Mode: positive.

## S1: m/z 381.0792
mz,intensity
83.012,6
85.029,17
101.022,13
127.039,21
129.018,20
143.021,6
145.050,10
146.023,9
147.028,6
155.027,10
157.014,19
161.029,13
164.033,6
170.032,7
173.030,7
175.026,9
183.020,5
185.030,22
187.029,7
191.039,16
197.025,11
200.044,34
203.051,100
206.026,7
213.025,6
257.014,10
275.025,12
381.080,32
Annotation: Ion formula probably C15H18NaO10+. This scan alone may not settle the call. Observed at 0.3 min.
Annotated peaks: 83.012 = C4H3O2+ | 101.022 = C4H5O3+ | 127.039 = C6H7O3+ | 129.018 = C5H5O4+ | 145.050 = C6H9O4+ | 147.028 = C5H7O5+ | 185.030 = C4H9O8+ | 200.044 = C10H9NaO3+• | 203.051 = C6H12NaO6+ | 213.025 = C5H9O9+ | 381.080 = C15H18NaO10+ (precursor)

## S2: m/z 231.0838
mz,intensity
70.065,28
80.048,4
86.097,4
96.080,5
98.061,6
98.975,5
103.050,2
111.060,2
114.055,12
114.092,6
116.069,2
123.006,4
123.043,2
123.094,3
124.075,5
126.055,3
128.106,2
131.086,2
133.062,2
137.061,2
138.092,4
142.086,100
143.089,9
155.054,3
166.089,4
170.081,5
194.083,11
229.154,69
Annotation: Low-mass fragments fit 124.075 C7H10NO+, 114.055 C5H8NO2+, 70.065 C4H8N+. Often a marker: 70.065 (proline immonium); isomers are possible. Formula: undetermined. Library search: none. Observed at 0.3 min.

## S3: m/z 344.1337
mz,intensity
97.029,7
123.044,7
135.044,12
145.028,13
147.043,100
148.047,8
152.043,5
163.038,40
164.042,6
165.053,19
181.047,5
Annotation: Likely formula C15H18O8 ([M+NH4]+, ion C15H22NO8+). Observed at 2.0 min.
Annotated peaks: 135.044 = C8H7O2+ | 145.028 = C9H5O2+ | 147.043 = C9H7O2+ | 163.038 = C9H7O3+

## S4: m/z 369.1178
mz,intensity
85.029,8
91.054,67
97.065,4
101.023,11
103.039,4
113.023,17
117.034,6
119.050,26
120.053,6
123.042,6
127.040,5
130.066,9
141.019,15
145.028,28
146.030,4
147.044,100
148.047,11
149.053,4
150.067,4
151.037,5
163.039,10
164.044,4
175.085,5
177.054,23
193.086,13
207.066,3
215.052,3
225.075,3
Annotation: Likely formula C17H20O9 ([M+H]+, ion C17H21O9+). Likely class: Cinnamic acids and derivatives. Observed at 3.4 min.
Annotated peaks: 85.029 = C4H5O2+ | 91.054 = C7H7+ | 97.065 = C6H9O+ | 101.023 = C4H5O3+ | 103.039 = C4H7O3+ | 113.023 = C5H5O3+ | 117.034 = C8H5O+ | 141.019 = C6H5O4+ | 145.028 = C9H5O2+ | 147.044 = C9H7O2+ | 163.039 = C9H7O3+ | 177.054 = C10H9O3+ | 193.086 = C11H13O3+

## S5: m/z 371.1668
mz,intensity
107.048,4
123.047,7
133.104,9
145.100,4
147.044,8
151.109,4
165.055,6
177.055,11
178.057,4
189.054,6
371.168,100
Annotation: Ion formula probably C16H28NaO8+. Another ion of the same compound would help confirm this. Observed at 3.6 min.

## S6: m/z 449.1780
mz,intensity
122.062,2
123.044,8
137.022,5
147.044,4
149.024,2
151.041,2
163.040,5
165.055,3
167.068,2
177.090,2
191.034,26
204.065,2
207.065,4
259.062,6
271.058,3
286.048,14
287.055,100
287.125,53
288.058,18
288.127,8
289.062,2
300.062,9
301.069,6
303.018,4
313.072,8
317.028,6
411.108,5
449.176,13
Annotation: Ion formula C21H30NaO9+; adduct and structure open. This scan alone may not settle the call. Observed at 3.9 min.

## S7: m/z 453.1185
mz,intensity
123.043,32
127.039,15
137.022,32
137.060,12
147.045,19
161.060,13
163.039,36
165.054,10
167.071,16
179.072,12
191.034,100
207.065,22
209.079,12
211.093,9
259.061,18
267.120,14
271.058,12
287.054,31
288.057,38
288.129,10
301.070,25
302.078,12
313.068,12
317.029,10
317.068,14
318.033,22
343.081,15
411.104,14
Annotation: Likely formula C24H20O9 ([M+H]+, ion C24H21O9+). Likely class: Flavonoids. Observed at 3.9 min.
Possible structures for C24H20O9 [M+H]+ (probability): Cinchonain-Ib, O=C1CC(c2ccc(O)c(O)c2)c2c(cc(O)c3c2OC(c2ccc(O)c(O)c2)C(O)C3)O1 (0.46) | O=C1CC(c2ccc(O)c(O)c2)c2c(cc(O)c3c2OC(c2cc(O)cc(O)c2)C(O)C3)O1 (0.07) | O=C1CC(c2ccc(O)c(O)c2)c2c(cc3c(c2O)CC(O)C(c2ccc(O)c(O)c2)O3)O1 (0.04) | O=C1CC(c2ccc(O)c(O)c2)c2cc(O)c3c(c2O1)CC(O)C(c1ccc(O)c(O)c1)O3 (0.03) | something else (0.40)
Annotated peaks: 127.039 = C6H7O3+ | 137.022 = C7H5O3+ | 137.060 = C8H9O2+ | 147.045 = C9H7O2+ | 161.060 = C10H9O2+ | 163.039 = C9H7O3+ | 165.054 = C9H9O3+ | 191.034 = C10H7O4+ | 207.065 = C11H11O4+ | 209.079 = C11H13O4+ | 287.054 = C15H11O6+ | 301.070 = C16H13O6+ | 302.078 = C16H14O6+• | 317.029 = C15H9O8+ | 343.081 = C18H15O7+

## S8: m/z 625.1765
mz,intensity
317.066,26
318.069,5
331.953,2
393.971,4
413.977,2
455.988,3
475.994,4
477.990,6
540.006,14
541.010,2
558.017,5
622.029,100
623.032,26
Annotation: Ion formula C28H33O16+; adduct and structure open. Much of the strong signal is not assigned to this ion. Observed at 4.0 min.

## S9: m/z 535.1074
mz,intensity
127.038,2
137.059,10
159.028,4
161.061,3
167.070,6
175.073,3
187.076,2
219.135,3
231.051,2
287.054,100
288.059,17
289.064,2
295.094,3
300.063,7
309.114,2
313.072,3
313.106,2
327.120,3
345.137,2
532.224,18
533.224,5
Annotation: Likely formula C24H22O14 ([M+H]+, ion C24H23O14+). Observed at 4.1 min.
Possible structures (probability): Luteolin 7-O-(6''-malonylglucoside), O=C(O)CC(=O)OCC1OC(Oc2cc(O)c3c(=O)cc(-c4ccc(O)c(O)c4)oc3c2)C(O)C(O)C1O as [M+H]+ (0.06) | O=C(O)CC(=O)OCC1OC(Oc2cc3c(O)cc(O)cc3[o+]c2-c2ccc(O)c(O)c2)C(O)C(O)C1O as [M]+ (0.06) | something else (0.88)
Annotated peaks: 137.059 = C8H9O2+ | 167.070 = C9H11O3+ | 287.054 = C15H11O6+

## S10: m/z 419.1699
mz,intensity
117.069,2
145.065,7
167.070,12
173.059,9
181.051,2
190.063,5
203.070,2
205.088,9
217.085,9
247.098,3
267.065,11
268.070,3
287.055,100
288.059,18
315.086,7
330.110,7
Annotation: [M+H]+ of C22H26O8; best candidate, uncertain: syringaresinol, COc1cc(C2OCC3C(c4cc(OC)c(O)c(OC)c4)OCC23)cc(OC)c1O. Likely class: Furanoid lignans. Observed at 4.2 min.
Possible structures for C22H26O8 [M+H]+ (probability): syringaresinol, COc1cc(C2OCC3C(c4cc(OC)c(O)c(OC)c4)OCC23)cc(OC)c1O (0.63) | COc1cc(O)cc(OC)c1C1OCC2C(c3c(OC)cc(O)cc3OC)OCC12 (0.03) | COc1cc(C2OCC3C(c4cc(CO)c(O)c(CO)c4)OCC23)cc(OC)c1O (0.03) | something else (0.31)
Annotated peaks: 145.065 = C10H9O+ | 167.070 = C9H11O3+ | 173.059 = C11H9O2+ | 217.085 = C13H13O3+ | 287.055 = C15H11O6+ | 315.086 = C17H15O6+

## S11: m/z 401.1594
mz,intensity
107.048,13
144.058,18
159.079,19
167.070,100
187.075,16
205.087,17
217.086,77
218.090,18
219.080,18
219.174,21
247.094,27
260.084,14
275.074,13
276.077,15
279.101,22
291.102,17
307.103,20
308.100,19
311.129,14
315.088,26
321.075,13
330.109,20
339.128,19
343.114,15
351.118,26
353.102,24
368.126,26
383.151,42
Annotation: Ion formula C22H25O7+; adduct and structure open. Observed at 4.2 min.

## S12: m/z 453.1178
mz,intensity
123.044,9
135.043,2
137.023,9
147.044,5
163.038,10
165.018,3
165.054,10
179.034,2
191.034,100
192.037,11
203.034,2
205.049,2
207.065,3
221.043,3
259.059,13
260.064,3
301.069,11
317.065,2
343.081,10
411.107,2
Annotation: [M+H]+ of C24H20O9; best candidate, uncertain: Cinchonain-Ib, O=C1CC(c2ccc(O)c(O)c2)c2c(cc(O)c3c2OC(c2ccc(O)c(O)c2)C(O)C3)O1. Likely class: Flavonoids. Observed at 4.3 min.
Possible structures for C24H20O9 [M+H]+ (probability): Cinchonain-Ib, O=C1CC(c2ccc(O)c(O)c2)c2c(cc(O)c3c2OC(c2ccc(O)c(O)c2)C(O)C3)O1 (0.67) | cinchonain Id, O=C1CC(c2ccc(O)c(O)c2)c2c(O)cc3c(c2O1)CC(O)C(c1ccc(O)c(O)c1)O3 (0.05) | O=C1CC(c2ccc(O)c(O)c2)c2c(cc3c(c2O)CC(O)C(c2ccc(O)c(O)c2)O3)O1 (0.04) | something else (0.24)
Annotated peaks: 137.023 = C7H5O3+ | 147.044 = C9H7O2+ | 163.038 = C9H7O3+ | 165.054 = C9H9O3+ | 191.034 = C10H7O4+ | 259.059 = C14H11O5+ | 301.069 = C16H13O6+ | 343.081 = C18H15O7+

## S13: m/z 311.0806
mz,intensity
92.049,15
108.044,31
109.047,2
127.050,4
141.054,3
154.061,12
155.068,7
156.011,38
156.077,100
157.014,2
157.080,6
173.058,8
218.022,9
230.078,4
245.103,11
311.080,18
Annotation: [M+H]+ of C12H14N4O4S, probably Sulfadimethoxine, COc1cc(NS(=O)(=O)c2ccc(N)cc2)nc(OC)n1. Observed at 4.3 min.
Possible structures for C12H14N4O4S [M+H]+ (probability): Sulfadimethoxine, COc1cc(NS(=O)(=O)c2ccc(N)cc2)nc(OC)n1 (0.79) | sulphamoprine, COc1cc(OC)nc(NS(=O)(=O)c2ccc(N)cc2)n1 (0.09) | Sulfadoxine, COc1ncnc(NS(=O)(=O)c2ccc(N)cc2)c1OC (0.05) | something else (0.07)
Annotated peaks: 92.049 = C6H6N+ (piece *c1ccc(N)cc1) | 108.044 = C6H6NO+ | 127.050 = C5H7N2O2+ | 154.061 = C6H8N3O2+ (piece *Nc1cc(OC)nc(OC)n1) | 156.011 = C6H6NO2S+ (piece *S(=O)(=O)c1ccc(N)cc1) | 156.077 = C6H10N3O2+ (piece *Nc1cc(OC)nc(OC)n1) | 218.022 = C6H8N3O4S+ (piece *S(=O)(=O)Nc1cc(OC)nc(OC)n1) | 245.103 = C12H13N4O2+ loss of H2O2S | 311.080 = C12H15N4O4S+ (precursor)

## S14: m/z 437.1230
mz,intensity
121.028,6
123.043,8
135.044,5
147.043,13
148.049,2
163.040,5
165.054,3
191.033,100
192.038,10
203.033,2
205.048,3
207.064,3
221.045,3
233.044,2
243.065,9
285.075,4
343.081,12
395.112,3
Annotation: Likely formula C24H20O8 ([M+H]+, ion C24H21O8+). Observed at 4.5 min.
Possible structures for C24H20O8 [M+H]+ (probability): O=C1CC(c2ccc(O)cc2)c2c(cc(O)c3c2OC(c2ccc(O)c(O)c2)C(O)C3)O1 (0.30) | O=C1CC(c2ccc(O)cc2)c2c(O)cc3c(c2O1)CC(O)C(c1ccc(O)c(O)c1)O3 (in silico) (0.09) | something else (0.61)
Annotated peaks: 121.028 = C7H5O2+ | 135.044 = C8H7O2+ | 147.043 = C9H7O2+ | 163.040 = C9H7O3+ | 191.033 = C10H7O4+ | 243.065 = C14H11O4+ | 285.075 = C16H13O5+ | 343.081 = C18H15O7+ loss of C6H6O

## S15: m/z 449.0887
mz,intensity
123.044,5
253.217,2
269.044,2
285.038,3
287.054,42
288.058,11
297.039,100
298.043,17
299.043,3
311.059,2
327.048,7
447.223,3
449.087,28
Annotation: [M+H]+ of C24H16O9, probably Mururin A, O=c1cc2oc3cc4c(c5oc(O)cc(c2cc1O)c35)CC(O)C(c1ccc(O)c(O)c1)O4. Likely class: Flavonoids. Observed at 4.7 min.
Possible structures for C24H16O9 [M+H]+ (probability): Mururin A, O=c1cc2oc3cc4c(c5oc(O)cc(c2cc1O)c35)CC(O)C(c1ccc(O)c(O)c1)O4 (0.76) | something else (0.24)
Annotated peaks: 287.054 = C15H11O6+ | 297.039 = C16H9O6+ | 449.087 = C24H17O9+ (precursor)

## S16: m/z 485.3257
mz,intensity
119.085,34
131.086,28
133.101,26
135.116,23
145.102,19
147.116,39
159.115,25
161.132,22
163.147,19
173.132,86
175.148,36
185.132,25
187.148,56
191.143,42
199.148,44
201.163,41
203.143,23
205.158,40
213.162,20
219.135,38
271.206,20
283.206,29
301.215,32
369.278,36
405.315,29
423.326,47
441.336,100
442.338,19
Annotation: Likely formula C30H44O5 ([M+H]+, ion C30H45O5+). This scan alone may not settle the call. Observed at 4.9 min.
Annotated peaks: 119.085 = C9H11+ | 131.086 = C10H11+ | 133.101 = C10H13+ | 135.116 = C10H15+ | 145.102 = C11H13+ | 147.116 = C11H15+ | 161.132 = C12H17+ | 163.147 = C12H19+ | 173.132 = C13H17+ | 175.148 = C13H19+ | 185.132 = C14H17+ | 187.148 = C14H19+ | 191.143 = C13H19O+ | 199.148 = C15H19+ | 201.163 = C15H21+ | 203.143 = C14H19O+ | 205.158 = C14H21O+ | 271.206 = C19H27O+ | 301.215 = C20H29O2+ | 369.278 = C25H37O2+ | 405.315 = C29H41O+ loss of CH4O4 | 423.326 = C29H43O2+ loss of CH2O3 | 441.336 = C29H45O3+ loss of CO2

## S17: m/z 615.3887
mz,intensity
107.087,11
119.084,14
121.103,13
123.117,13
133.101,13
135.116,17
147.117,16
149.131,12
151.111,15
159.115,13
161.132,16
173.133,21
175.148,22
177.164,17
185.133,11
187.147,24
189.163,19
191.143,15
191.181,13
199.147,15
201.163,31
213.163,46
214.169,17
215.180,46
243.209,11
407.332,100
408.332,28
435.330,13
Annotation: Ion formula C36H55O8+; adduct and structure open. Observed at 5.0 min.
Annotated peaks: 123.117 = C9H15+ | 133.101 = C10H13+ | 135.116 = C10H15+ | 147.117 = C11H15+ | 151.111 = C10H15O+ | 161.132 = C12H17+ | 173.133 = C13H17+ | 175.148 = C13H19+ | 177.164 = C13H21+ | 185.133 = C14H17+ | 187.147 = C14H19+ | 189.163 = C14H21+ | 191.143 = C13H19O+ | 199.147 = C15H19+ | 201.163 = C15H21+ | 213.163 = C16H21+ | 215.180 = C16H23+ | 243.209 = C18H27+ | 435.330 = C23H47O7+

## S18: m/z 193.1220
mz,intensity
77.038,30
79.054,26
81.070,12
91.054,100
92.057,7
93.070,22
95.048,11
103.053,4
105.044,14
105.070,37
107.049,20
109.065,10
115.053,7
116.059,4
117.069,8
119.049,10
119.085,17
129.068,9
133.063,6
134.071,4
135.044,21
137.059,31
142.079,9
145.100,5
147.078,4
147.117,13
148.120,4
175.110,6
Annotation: [M+H]+ of C12H16O2; best candidate, uncertain: Senkyunolide A, CCCCC1OC(=O)C2=C1CCC=C2. Observed at 5.9 min.
Possible structures for C12H16O2 [M+H]+ (probability): Senkyunolide A, CCCCC1OC(=O)C2=C1CCC=C2 (0.57) | 3-butan-2-yl-4,5-dihydro-3H-2-benzofuran-1-one, CCC(C)C1OC(=O)C2=C1CCC=C2 (0.05) | something else (0.38)
Annotated peaks: 77.038 = C6H5+ | 79.054 = C6H7+ | 81.070 = C6H9+ | 91.054 = C7H7+ | 93.070 = C7H9+ | 103.053 = C8H7+ loss of C4H10O2 | 105.070 = C8H9+ loss of C4H8O2 | 107.049 = C7H7O+ loss of C5H10O | 109.065 = C7H9O+ loss of C5H8O | 115.053 = C9H7+ loss of C3H10O2 | 117.069 = C9H9+ loss of C3H8O2 | 119.049 = C8H7O+ loss of C4H10O | 119.085 = C9H11+ loss of C3H6O2 | 135.044 = C8H7O2+ loss of C4H10 | 137.059 = C8H9O2+ loss of C4H8 | 147.117 = C11H15+ loss of CH2O2

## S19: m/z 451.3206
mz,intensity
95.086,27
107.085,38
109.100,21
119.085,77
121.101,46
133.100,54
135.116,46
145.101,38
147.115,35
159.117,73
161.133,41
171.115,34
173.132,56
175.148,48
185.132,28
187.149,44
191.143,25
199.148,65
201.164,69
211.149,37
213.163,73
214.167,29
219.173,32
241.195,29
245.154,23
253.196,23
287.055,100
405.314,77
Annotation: Ion formula C30H43O3+; adduct and structure open. Likely class: Prenol lipids. Observed at 5.9 min.
Annotated peaks: 95.086 = C7H11+ | 107.085 = C8H11+ | 109.100 = C8H13+ | 119.085 = C9H11+ | 121.101 = C9H13+ | 133.100 = C10H13+ | 135.116 = C10H15+ | 145.101 = C11H13+ | 159.117 = C12H15+ | 161.133 = C12H17+ | 173.132 = C13H17+ | 175.148 = C13H19+ | 185.132 = C14H17+ | 191.143 = C13H19O+ | 199.148 = C15H19+ | 201.164 = C15H21+ | 211.149 = C16H19+ | 213.163 = C16H21+ | 219.173 = C15H23O+ | 241.195 = C18H25+ | 245.154 = C16H21O2+ | 405.314 = C29H41O+ loss of CH2O2

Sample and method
Species named by the depositors: Homo sapiens
Acquired on: maXis
Sample: material: blackberries; method: C18 RP-UHPLC, positive polarity, Bruker maXis Impact; extract: ethanol
Title: CIAO C18-LC-MS/MS Positive Polarity
